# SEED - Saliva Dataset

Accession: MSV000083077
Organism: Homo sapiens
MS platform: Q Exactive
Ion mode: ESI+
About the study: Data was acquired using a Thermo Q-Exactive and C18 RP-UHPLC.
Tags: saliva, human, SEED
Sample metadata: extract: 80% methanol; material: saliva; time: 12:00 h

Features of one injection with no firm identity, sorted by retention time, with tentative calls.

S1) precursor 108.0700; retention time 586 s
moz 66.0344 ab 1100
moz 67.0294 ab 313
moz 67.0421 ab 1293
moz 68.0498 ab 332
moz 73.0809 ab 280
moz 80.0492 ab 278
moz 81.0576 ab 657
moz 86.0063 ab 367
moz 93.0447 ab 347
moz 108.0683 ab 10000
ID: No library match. Formula: undetermined. Fragments with one fitting formula: 93.0447 C5H5N2+, 68.0498 C4H6N+, 67.0294 C3H3N2+, 66.0344 C4H4N+.

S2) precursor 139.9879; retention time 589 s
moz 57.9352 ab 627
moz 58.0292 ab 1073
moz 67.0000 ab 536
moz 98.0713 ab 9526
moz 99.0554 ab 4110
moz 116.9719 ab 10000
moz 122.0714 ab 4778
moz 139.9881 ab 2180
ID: Likely inorganic or metal-containing ion. This scan alone may not settle the call. Estimated probability 0.78.

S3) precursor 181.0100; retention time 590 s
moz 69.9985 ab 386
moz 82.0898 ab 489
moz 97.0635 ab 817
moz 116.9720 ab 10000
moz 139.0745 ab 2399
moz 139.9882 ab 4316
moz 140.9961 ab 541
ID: Likely inorganic or metal-containing ion. This scan alone may not settle the call. Estimated probability 0.78.

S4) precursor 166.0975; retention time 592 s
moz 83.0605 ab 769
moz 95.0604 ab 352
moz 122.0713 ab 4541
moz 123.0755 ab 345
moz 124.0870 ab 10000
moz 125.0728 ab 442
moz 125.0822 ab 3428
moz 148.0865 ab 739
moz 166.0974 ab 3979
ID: Fragment formulas: 124.0870 C6H10N3+, 122.0713 C6H8N3+, 83.0605 C4H7N2+. Ion C8H12N3O+, likely [M+H]+ of C8H11N3O; structure open. Estimated probability 0.89.
Structure candidates for C8H11N3O [M+H]+, most likely first: N-[(2-methylpyrimidin-4-yl)methyl]acetamide, CC(=O)NCc1ccnc(C)n1 (5%); CC(=O)Cc1cnc(C)nc1N (in silico) (5%); Cc1ncc(CCC=O)c(N)n1 (in silico) (3%); not listed (87%)

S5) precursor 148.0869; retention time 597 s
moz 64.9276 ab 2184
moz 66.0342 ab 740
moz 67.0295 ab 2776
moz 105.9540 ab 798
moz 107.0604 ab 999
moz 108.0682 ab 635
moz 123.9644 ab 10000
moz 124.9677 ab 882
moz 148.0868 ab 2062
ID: Peaks explained: 107.0604 C6H7N2+, 67.0295 C3H3N2+, 66.0342 C4H4N+. Tentative composition C8H10N3+. Much of the strong signal is not assigned to this ion.

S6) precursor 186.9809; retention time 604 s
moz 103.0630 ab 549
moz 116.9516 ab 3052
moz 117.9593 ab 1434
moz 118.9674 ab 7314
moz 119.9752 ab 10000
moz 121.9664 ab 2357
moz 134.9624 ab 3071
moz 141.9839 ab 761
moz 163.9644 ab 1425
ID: Likely inorganic or metal-containing ion. Estimated probability 0.80.

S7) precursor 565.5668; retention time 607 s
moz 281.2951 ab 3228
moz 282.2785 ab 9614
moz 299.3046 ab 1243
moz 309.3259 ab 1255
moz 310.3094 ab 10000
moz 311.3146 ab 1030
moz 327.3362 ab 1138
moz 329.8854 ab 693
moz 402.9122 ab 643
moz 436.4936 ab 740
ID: Assigned ions: 310.3094 C20H40NO+, 282.2785 C18H36NO+, 281.2951 C18H37N2+. Likely N-[2-(hexadecanoylamino)ethyl]octadecanamide, CCCCCCCCCCCCCCCCCC(=O)NCCNC(=O)CCCCCCCCCCCCCCC or a close isomer (C36H72N2O2, [M+H]+). Estimated probability 0.73.
Structure candidates for C36H72N2O2 [M+H]+, most likely first: N-[2-(hexadecanoylamino)ethyl]octadecanamide, CCCCCCCCCCCCCCCCCC(=O)NCCNC(=O)CCCCCCCCCCCCCCC (73%); not listed (27%)

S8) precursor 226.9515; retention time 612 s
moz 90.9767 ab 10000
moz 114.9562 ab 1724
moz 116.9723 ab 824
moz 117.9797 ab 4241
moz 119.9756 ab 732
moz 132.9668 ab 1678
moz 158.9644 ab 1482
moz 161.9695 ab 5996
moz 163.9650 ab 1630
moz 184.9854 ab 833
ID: Likely inorganic or metal-containing ion. Estimated probability 0.80.

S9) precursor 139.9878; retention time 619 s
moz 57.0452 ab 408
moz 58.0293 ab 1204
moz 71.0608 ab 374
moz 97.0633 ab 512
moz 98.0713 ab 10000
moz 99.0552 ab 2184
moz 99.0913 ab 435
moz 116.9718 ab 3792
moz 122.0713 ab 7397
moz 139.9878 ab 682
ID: Likely inorganic or metal-containing ion. This scan alone may not settle the call. Estimated probability 0.78.

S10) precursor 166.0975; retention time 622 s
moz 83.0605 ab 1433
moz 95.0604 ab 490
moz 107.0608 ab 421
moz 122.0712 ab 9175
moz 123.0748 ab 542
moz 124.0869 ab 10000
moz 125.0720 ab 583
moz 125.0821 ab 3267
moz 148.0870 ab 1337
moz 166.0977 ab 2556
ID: Fragments: 124.0869 C6H10N3+, 122.0712 C6H8N3+. Ion C8H12N3O+, likely [M+H]+ of C8H11N3O; structure open. Estimated probability 0.89.
Structure candidates for C8H11N3O [M+H]+, most likely first: N-[(2-methylpyrimidin-4-yl)methyl]acetamide, CC(=O)NCc1ccnc(C)n1 (5%); CC(=O)Cc1cnc(C)nc1N (in silico) (5%); Cc1ncc(CCC=O)c(N)n1 (in silico) (3%); not listed (87%)

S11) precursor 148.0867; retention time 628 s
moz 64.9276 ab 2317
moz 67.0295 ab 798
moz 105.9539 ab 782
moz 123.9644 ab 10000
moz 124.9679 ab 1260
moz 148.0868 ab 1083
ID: Tentative composition C8H10N3+. Much of the strong signal is not assigned to this ion.

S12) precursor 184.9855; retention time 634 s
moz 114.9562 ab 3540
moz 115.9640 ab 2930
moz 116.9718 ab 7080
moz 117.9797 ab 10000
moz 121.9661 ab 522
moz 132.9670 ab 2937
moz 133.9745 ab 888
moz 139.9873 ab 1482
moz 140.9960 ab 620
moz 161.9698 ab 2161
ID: Likely inorganic or metal-containing ion. Estimated probability 0.80.

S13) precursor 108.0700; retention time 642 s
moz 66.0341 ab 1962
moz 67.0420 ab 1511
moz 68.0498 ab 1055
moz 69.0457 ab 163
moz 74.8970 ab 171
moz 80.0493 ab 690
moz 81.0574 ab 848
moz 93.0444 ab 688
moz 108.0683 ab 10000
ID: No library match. Formula: undetermined. Fragments with one fitting formula: 80.0493 C5H6N+, 68.0498 C4H6N+, 66.0341 C4H4N+.

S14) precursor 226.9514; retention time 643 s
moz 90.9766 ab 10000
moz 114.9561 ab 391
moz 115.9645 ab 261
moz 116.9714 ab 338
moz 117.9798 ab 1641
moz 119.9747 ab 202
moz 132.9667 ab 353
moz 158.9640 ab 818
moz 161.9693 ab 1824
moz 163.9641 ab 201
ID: Likely inorganic or metal-containing ion. Estimated probability 0.80.

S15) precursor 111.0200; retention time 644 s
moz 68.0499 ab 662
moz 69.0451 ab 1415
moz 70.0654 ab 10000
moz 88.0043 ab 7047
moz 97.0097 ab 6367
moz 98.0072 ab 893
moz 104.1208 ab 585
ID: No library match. Formula: undetermined.

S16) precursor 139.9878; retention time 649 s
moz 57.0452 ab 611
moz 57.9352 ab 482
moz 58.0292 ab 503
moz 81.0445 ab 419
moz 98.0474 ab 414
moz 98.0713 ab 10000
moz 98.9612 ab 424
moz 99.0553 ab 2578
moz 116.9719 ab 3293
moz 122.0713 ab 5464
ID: Likely inorganic or metal-containing ion. This scan alone may not settle the call. Estimated probability 0.78.

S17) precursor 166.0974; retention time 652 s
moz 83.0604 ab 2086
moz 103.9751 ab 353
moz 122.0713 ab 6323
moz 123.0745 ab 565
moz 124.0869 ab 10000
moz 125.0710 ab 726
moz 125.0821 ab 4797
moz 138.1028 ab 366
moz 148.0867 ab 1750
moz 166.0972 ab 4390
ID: Fragment formulas: 148.0867 C8H10N3+, 125.0710 C6H9N2O+, 124.0869 C6H10N3+, 122.0713 C6H8N3+, 83.0604 C4H7N2+. Ion C8H12N3O+, likely [M+H]+ of C8H11N3O; structure open. Estimated probability 0.88.
Structure candidates for C8H11N3O [M+H]+, most likely first: N-[(2-methylpyrimidin-4-yl)methyl]acetamide, CC(=O)NCc1ccnc(C)n1 (5%); CC(=O)Cc1cnc(C)nc1N (in silico) (5%); Cc1ncc(CCC=O)c(N)n1 (in silico) (3%); not listed (87%)

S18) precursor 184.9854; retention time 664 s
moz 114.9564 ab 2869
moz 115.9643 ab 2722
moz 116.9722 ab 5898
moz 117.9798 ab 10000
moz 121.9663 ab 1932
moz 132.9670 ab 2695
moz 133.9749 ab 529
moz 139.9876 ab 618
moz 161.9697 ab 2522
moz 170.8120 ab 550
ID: Likely inorganic or metal-containing ion. Estimated probability 0.80.

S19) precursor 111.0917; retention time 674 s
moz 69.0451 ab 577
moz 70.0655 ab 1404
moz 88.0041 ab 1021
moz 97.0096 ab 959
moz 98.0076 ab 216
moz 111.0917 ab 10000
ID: Fragment formulas: 70.0655 C4H8N+, 69.0451 C3H5N2+. Ion formula C6H11N2+; adduct and structure open.

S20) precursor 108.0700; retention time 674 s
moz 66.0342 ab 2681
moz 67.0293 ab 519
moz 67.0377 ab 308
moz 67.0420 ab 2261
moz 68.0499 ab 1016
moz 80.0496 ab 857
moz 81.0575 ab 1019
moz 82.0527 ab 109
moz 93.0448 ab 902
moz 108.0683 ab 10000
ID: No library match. Formula: undetermined. Fragments with one fitting formula: 93.0448 C5H5N2+, 80.0496 C5H6N+, 68.0499 C4H6N+, 67.0293 C3H3N2+, 66.0342 C4H4N+.

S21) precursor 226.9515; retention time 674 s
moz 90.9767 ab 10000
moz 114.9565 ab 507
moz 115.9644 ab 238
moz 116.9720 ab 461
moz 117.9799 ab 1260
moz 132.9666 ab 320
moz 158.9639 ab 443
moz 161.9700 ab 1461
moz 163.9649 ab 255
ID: Likely inorganic or metal-containing ion. Estimated probability 0.80.

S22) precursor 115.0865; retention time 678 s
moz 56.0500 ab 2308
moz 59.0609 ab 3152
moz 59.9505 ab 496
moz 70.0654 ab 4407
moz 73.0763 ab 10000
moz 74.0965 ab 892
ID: Fragment formulas: 73.0763 C3H9N2+, 70.0654 C4H8N+, 59.0609 C2H7N2+, 56.0500 C3H6N+. Ion C5H11N2O+, likely [M+H]+ of C5H10N2O; structure open. Estimated probability 0.74.
Structure candidates for C5H10N2O [M+H]+, most likely first: N-ethanimidoyl-N-methylacetamide, CC(=N)N(C)C(C)=O (10%); not listed (90%)

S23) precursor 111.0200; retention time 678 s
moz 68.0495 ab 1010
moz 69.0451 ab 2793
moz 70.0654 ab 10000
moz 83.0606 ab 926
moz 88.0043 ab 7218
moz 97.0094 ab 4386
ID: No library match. Formula: undetermined.

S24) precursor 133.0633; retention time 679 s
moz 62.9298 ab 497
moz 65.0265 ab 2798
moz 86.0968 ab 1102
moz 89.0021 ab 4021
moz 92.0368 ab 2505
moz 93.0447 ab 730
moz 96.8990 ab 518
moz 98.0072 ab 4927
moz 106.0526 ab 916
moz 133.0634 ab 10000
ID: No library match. Formula: undetermined. Precursor loses HCN to 106.0526. Fragments with one fitting formula: 93.0447 C5H5N2+.

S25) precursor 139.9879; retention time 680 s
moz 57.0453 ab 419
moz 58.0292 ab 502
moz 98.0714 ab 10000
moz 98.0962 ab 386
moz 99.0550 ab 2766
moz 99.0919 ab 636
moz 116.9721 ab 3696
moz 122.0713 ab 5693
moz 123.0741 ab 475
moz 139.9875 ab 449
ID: Likely inorganic or metal-containing ion. This scan alone may not settle the call. Estimated probability 0.78.

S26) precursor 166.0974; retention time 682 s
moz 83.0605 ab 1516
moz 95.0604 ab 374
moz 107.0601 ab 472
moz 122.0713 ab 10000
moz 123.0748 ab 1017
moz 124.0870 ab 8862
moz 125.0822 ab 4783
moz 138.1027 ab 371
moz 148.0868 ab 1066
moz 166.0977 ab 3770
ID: Fragment formulas: 124.0870 C6H10N3+, 122.0713 C6H8N3+, 83.0605 C4H7N2+. Ion C8H12N3O+, likely [M+H]+ of C8H11N3O; structure open. Estimated probability 0.89.
Structure candidates for C8H11N3O [M+H]+, most likely first: N-[(2-methylpyrimidin-4-yl)methyl]acetamide, CC(=O)NCc1ccnc(C)n1 (5%); CC(=O)Cc1cnc(C)nc1N (in silico) (5%); Cc1ncc(CCC=O)c(N)n1 (in silico) (3%); not listed (87%)

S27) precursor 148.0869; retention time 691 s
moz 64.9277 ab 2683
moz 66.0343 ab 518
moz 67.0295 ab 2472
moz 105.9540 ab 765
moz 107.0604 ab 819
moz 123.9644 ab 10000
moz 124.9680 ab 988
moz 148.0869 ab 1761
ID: Peaks explained: 107.0604 C6H7N2+, 67.0295 C3H3N2+, 66.0343 C4H4N+. Tentative composition C8H10N3+. Much of the strong signal is not assigned to this ion.

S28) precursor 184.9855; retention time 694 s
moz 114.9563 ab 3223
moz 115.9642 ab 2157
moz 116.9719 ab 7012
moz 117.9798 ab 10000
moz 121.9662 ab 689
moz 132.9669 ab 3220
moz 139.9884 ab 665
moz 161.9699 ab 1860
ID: Likely inorganic or metal-containing ion. Estimated probability 0.80.

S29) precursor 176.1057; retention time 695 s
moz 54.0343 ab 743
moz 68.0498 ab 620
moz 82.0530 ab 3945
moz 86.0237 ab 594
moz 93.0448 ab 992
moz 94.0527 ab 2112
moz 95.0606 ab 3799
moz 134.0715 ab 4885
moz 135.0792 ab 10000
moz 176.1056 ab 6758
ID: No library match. Formula: undetermined. Fragments with one fitting formula: 134.0715 C7H8N3+, 68.0498 C4H6N+, 54.0343 C3H4N+.

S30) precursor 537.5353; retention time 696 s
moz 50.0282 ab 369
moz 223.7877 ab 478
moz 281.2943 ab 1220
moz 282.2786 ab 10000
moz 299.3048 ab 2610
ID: Fragment formulas: 299.3048 C18H39N2O+, 282.2786 C18H36NO+, 281.2943 C18H37N2+. Likely N-[2-(hexadecanoylamino)ethyl]hexadecanamide, CCCCCCCCCCCCCCCC(=O)NCCNC(=O)CCCCCCCCCCCCCCC or a close isomer (C34H68N2O2, [M+H]+). Estimated probability 0.70.
Structure candidates for C34H68N2O2 [M+H]+, most likely first: N-[2-(hexadecanoylamino)ethyl]hexadecanamide, CCCCCCCCCCCCCCCC(=O)NCCNC(=O)CCCCCCCCCCCCCCC (70%); 2-hexyl-N-[2-(2-hexyldecanoylamino)ethyl]decanamide, CCCCCCCCC(CCCCCC)C(=O)NCCNC(=O)C(CCCCCC)CCCCCCCC (10%); not listed (20%)

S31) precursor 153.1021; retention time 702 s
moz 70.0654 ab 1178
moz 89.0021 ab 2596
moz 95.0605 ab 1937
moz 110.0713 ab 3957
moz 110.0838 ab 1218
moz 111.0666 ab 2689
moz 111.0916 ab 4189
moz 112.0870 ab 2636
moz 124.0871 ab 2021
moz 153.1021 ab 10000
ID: Assigned ions: 111.0916 C6H11N2+, 95.0605 C5H7N2+. Tentative composition C8H13N2O+.

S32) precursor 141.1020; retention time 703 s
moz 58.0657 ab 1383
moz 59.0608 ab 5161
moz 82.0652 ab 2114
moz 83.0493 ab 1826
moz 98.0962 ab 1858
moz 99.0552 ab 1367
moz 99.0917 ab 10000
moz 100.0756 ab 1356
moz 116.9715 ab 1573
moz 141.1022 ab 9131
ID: Main product ions: 99.0917 C5H11N2+, 98.0962 C6H12N+, 83.0493 C5H7O+, 82.0652 C5H8N+, 59.0608 C2H7N2+, 58.0657 C3H8N+. Ion C7H13N2O+, likely [M+H]+ of C7H12N2O; structure open. Estimated probability 0.82.

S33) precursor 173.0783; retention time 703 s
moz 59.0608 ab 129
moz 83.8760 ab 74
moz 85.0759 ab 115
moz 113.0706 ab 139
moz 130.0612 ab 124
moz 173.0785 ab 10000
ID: Ion formula C6H14NaO4+; adduct and structure open. This ion alone may not settle the call.

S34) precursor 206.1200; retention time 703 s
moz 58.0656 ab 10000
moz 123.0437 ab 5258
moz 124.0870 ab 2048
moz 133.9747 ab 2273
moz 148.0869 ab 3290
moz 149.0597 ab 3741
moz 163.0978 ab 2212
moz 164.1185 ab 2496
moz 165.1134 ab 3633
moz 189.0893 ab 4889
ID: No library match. Formula: undetermined. Fragments with one fitting formula: 58.0656 C3H8N+.
